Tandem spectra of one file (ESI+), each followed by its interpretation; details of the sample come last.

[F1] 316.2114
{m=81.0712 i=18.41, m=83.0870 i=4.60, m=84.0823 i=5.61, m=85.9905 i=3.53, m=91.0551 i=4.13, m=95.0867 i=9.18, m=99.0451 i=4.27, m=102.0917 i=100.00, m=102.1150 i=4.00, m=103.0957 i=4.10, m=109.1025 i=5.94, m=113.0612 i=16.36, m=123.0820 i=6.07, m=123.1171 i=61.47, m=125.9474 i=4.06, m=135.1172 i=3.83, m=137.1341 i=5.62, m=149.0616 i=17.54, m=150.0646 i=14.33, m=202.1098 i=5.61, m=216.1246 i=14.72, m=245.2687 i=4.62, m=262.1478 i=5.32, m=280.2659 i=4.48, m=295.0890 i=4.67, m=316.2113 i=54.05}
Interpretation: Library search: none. Formula: undetermined. Fragments with one fitting formula: 102.0917 C5H12NO+. Eluted at 4.6 min.

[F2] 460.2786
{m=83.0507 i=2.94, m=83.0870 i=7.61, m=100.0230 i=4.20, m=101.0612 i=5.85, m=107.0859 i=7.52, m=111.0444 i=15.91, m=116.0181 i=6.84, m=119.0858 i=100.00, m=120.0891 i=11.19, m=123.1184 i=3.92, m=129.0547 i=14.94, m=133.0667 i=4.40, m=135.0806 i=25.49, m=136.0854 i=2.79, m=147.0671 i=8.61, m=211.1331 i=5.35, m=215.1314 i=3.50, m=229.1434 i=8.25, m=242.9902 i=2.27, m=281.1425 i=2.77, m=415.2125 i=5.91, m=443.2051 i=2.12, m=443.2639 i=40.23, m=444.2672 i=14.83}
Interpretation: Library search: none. Formula: undetermined. Fragments with one fitting formula: 147.0671 C7H7N4+, 135.0806 C9H11O+, 129.0547 C6H9O3+, 119.0858 C9H11+, 111.0444 C6H7O2+, 107.0859 C8H11+. Eluted at 5.3 min.

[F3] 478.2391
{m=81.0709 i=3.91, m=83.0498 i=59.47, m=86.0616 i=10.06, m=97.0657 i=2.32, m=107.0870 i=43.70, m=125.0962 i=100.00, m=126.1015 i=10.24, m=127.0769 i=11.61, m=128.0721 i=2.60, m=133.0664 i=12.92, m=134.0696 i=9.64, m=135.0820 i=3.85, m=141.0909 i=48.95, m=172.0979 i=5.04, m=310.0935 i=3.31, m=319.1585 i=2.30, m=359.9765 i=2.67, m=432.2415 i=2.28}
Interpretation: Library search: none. Formula: undetermined. Fragments with one fitting formula: 125.0962 C8H13O+, 83.0498 C5H7O+. Eluted at 4.7 min.

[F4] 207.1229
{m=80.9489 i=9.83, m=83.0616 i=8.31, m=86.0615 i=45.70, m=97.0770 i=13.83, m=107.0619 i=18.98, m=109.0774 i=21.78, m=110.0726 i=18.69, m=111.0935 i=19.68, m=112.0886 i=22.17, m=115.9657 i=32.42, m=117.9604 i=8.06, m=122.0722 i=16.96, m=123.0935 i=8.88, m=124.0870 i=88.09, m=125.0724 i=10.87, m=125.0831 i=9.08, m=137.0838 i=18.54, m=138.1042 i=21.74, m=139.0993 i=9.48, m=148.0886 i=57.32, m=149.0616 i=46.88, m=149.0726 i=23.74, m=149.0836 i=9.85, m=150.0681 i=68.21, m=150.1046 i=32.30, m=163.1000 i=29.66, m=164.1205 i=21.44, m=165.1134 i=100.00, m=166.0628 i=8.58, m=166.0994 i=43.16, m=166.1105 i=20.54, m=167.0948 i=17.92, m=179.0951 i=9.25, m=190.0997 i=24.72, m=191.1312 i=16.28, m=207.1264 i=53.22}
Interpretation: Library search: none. Formula: undetermined. Mass differences fit C2H2O to 165.1134. Fragments with one fitting formula: 124.0870 C6H10N3+. Eluted at 7.4 min.

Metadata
Listed for the study as a whole: Homo sapiens, environmental samples
Acquired on: Orbitrap (Q-Exactive)
Preparation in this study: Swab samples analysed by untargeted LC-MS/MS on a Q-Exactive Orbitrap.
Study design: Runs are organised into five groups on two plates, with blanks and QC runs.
Sample metadata: material: swab
MassIVE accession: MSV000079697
